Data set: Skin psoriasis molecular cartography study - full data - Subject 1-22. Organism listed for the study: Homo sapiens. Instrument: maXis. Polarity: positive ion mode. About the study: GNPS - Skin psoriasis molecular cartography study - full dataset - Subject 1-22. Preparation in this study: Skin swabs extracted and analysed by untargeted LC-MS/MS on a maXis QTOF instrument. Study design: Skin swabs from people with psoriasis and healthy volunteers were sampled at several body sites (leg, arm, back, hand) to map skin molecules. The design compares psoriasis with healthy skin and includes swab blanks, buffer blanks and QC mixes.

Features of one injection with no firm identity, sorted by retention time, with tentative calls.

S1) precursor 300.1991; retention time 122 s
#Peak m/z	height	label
95.047	6.9
130.047	6.7
133.086	22.0	C6H13O3+
137.061	8.3	C8H9O2+
149.094	7.5
153.072	7.7
156.104	8.4
167.108	6.8	C10H15O2+
177.112	11.3
197.127	13.7
209.078	11.0
265.148	10.0
267.162	8.1
281.133	12.3
282.130	8.7
283.124	7.7
283.177	100.0	C12H27O7+
284.175	17.4
ID: Tentatively Hexaethylene glycol, OCCOCCOCCOCCOCCOCCO (C12H26O7, [M+NH4]+). A better scan would help confirm this. (p = 0.56).
Candidates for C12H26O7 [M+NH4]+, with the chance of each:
  Hexaethylene glycol, OCCOCCOCCOCCOCCOCCO: 56%
  none of these: 44%

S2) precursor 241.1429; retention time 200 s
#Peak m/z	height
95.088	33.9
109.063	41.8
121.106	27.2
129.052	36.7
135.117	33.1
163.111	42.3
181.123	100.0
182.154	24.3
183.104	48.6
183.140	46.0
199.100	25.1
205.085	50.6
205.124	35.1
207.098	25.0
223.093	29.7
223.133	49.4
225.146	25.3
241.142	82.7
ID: Ion formula C13H21O4+; adduct and structure open. Much of the strong signal is not assigned to this ion.

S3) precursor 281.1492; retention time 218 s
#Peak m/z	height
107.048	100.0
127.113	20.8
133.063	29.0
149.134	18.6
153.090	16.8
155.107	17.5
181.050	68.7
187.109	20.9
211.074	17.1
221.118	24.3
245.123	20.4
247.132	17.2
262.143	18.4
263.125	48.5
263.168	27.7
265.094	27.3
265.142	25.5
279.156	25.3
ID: Ion formula probably C12H22N2NaO4+. The call may need more than this one scan.

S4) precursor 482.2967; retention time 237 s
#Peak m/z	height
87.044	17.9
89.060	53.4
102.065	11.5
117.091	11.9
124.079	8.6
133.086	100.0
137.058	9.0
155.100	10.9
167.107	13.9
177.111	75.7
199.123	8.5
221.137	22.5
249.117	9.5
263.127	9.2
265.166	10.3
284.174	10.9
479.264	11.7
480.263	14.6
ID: Fragments with one fitting formula: 89.060 C4H9O2+, 87.044 C4H7O2+. Often a marker: 89.060 (polyethylene glycol unit); isomers are possible.

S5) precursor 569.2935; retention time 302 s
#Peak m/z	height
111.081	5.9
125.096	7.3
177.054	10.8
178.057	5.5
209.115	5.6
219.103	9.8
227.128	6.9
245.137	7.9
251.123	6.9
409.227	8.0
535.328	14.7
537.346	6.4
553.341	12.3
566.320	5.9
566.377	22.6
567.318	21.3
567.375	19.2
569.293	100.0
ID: Fragments with one fitting formula: 111.081 C7H11O+.

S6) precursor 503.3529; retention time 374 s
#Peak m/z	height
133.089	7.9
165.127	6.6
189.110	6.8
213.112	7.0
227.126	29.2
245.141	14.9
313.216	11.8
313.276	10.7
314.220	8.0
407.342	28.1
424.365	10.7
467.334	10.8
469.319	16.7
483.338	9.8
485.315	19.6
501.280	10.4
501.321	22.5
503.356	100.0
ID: Precursor loses 2 H2O to 467.334.

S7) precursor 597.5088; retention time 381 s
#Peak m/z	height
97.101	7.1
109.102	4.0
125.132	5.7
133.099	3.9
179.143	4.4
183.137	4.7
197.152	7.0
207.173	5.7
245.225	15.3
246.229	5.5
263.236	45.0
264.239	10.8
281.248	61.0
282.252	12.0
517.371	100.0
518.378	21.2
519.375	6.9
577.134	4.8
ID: Ion formula probably C36H69O6+. Much of the strong signal is not assigned to this ion.

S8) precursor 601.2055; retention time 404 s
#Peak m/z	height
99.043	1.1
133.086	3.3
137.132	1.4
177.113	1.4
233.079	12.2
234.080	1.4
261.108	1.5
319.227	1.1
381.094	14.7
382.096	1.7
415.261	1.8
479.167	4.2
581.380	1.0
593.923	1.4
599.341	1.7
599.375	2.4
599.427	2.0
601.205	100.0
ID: Fragments with one fitting formula: 137.132 C10H17+, 133.086 C6H13O3+. Often a marker: 133.086 (polyethylene glycol unit); isomers are possible.

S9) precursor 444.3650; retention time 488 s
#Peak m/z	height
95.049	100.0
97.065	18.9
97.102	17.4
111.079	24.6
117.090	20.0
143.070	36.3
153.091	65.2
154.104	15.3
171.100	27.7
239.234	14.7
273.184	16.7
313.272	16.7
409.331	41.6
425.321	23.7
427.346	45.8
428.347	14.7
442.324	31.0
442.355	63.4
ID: Ranked ion formulas (unconfirmed): C25H50NO5+, score 0.13.

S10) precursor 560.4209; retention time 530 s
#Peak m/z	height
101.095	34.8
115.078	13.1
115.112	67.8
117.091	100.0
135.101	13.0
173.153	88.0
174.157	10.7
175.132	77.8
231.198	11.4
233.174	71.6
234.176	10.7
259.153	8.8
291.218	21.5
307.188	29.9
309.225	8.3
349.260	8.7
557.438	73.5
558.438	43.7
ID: Fragments with one fitting formula: 135.101 C6H15O3+.

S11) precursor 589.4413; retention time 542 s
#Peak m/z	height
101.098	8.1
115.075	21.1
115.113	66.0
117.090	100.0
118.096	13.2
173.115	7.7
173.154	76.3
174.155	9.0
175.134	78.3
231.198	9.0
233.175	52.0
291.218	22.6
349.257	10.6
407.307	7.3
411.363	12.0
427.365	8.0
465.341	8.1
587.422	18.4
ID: Fragments with one fitting formula: 115.113 C7H15O+. Ranked ion formulas (unconfirmed): C31H61N2O8+, score 0.22.
